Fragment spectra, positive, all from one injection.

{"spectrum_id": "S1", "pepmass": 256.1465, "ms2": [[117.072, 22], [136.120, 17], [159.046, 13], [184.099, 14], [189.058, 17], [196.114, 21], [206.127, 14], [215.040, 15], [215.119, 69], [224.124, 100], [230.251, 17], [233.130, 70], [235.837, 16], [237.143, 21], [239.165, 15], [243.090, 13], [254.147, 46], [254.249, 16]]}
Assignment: No confident formula. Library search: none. tR 6.1 min.

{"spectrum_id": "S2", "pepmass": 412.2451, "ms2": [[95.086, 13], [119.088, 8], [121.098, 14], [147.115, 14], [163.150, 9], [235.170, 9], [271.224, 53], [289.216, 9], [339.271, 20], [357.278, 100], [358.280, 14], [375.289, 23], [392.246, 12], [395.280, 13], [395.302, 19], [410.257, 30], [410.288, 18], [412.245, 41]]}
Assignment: Ion formula C18H39NO7P+; adduct and structure open. A better scan would help confirm this. Some main peaks are unassigned, so the spectrum may be mixed. tR 6.1 min.

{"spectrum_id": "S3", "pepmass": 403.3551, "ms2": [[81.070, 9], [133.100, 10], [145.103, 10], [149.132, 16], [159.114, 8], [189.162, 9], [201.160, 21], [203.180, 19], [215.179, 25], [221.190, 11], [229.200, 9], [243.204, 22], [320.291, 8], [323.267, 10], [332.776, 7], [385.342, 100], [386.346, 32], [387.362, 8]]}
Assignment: Tentative composition C27H47O2+. tR 8.4 min.

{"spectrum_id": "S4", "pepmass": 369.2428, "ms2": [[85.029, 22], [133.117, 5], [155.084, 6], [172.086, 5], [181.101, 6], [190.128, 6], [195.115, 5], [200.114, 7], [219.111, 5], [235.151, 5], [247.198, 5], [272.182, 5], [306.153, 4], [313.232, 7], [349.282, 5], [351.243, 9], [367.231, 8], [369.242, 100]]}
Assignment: Low-mass fragments fit 85.029 C4H5O2+. No confident formula. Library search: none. tR 7.0 min.

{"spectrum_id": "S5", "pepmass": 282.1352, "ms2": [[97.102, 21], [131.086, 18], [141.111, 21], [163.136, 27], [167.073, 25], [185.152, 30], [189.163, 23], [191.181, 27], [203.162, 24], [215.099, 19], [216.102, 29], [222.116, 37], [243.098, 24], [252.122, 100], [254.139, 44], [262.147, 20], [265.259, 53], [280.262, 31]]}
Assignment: Losses from the precursor: C2H4O2 to 222.116. Low-mass fragments fit 131.086 C10H11+. No confident formula. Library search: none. tR 8.7 min.

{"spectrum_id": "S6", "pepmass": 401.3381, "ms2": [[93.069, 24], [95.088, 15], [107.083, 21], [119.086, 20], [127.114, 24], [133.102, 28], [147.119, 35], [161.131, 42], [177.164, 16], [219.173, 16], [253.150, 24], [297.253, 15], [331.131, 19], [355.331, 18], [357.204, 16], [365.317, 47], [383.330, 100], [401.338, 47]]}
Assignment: Ion formula C27H45O2+; adduct and structure open. A better scan would help confirm this. tR 6.3 min.

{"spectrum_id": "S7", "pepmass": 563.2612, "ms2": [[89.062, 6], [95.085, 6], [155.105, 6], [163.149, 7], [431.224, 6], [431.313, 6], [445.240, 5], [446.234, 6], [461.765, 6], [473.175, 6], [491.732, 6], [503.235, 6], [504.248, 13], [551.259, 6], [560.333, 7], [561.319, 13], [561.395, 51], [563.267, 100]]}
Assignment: Low-mass fragments fit 163.149 C12H19+, 95.085 C7H11+. No confident formula. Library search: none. tR 8.6 min.

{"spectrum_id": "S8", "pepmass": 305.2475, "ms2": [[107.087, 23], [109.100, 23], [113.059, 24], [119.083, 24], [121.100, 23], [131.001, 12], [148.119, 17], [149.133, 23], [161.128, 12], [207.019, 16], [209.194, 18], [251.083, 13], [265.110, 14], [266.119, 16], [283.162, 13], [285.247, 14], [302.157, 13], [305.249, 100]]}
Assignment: Tentative composition C20H33O2+. Some main peaks are unassigned, so the spectrum may be mixed. tR 6.4 min.

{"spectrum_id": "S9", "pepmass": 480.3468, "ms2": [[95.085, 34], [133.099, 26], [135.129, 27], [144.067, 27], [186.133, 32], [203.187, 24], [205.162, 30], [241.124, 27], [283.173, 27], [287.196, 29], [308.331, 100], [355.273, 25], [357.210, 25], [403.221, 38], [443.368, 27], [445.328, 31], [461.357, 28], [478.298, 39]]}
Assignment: Tentative composition C24H51NO6P+. A better scan would help confirm this. tR 9.0 min.

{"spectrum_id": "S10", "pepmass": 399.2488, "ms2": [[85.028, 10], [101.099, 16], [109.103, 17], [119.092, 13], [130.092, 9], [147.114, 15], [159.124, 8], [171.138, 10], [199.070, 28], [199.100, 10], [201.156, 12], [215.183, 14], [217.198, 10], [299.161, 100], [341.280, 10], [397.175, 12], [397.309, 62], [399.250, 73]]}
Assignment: [M+H]+ of C18H39O7P; best candidate, uncertain: Tri(butoxyethyl)phosphate, CCCCOCCOP(=O)(OCCOCCCC)OCCOCCCC. tR 7.9 min.

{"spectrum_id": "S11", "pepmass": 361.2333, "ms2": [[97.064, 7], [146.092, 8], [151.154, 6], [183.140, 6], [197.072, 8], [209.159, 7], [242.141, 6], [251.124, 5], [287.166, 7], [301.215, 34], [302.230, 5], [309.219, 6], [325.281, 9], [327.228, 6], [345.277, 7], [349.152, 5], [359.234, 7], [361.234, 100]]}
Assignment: Tentative composition C20H34NaO4+. tR 8.9 min.

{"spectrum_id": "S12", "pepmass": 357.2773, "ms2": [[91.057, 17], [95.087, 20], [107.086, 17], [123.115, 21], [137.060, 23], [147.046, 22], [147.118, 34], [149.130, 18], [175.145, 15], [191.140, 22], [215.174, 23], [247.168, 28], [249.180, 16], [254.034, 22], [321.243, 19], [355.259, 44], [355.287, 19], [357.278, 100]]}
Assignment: Tentative composition C24H37O2+. A better scan would help confirm this. Some main peaks are unassigned, so the spectrum may be mixed. tR 7.1 min.

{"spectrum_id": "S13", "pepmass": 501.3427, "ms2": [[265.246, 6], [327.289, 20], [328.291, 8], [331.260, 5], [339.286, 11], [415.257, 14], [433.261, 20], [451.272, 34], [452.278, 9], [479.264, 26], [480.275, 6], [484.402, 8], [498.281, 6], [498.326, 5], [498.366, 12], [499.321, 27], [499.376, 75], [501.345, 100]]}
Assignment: Tentative composition C27H49O8+. A better scan would help confirm this. Some main peaks are unassigned, so the spectrum may be mixed. tR 8.2 min.

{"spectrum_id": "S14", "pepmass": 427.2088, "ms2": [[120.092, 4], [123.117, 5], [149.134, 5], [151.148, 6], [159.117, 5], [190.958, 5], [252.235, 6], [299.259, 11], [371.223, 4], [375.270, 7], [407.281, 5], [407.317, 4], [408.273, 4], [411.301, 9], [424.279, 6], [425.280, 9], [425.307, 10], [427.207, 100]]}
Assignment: Tentative composition C23H32NaO6+. Another ion of the same compound would help confirm this. tR 7.3 min.

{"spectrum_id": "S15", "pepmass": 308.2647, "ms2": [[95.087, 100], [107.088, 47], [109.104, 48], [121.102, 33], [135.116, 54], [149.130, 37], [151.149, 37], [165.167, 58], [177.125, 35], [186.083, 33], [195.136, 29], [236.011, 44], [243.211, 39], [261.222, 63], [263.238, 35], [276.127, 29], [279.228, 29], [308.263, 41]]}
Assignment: Low-mass fragments fit 95.087 C7H11+. No confident formula. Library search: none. tR 7.2 min.

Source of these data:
Source: Mus musculus
Instrument: maXis
Study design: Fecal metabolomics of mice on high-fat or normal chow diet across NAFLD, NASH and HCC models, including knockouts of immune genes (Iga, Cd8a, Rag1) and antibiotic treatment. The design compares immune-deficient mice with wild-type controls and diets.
This injection: method: reverse phase C18, ESI positive, maXis Impact HD; treatment: high-fat diet; strain: FVB; health: NASH driven HCC, TGFbrko; extract: ethanol-water (9:1); antibiotics: none; material: feces; time: 5 months
Data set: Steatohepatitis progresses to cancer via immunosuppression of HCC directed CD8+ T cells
